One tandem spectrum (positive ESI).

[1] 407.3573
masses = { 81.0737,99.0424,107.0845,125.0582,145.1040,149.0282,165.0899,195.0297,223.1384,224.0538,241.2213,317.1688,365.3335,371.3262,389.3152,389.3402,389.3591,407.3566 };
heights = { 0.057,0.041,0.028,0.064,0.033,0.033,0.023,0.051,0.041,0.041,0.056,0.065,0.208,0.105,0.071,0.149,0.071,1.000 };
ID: No annotation. RT = 4.4 min

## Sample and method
Organism: Rattus norvegicus
Study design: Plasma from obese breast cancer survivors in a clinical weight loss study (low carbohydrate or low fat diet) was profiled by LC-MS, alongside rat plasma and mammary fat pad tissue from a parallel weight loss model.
Sample: method: QTOF positive mode; material: mammary gland fat pad
Dataset: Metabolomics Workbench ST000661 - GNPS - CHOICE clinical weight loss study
Keywords: Metabolomics Workbench, ST000661, MS analysis
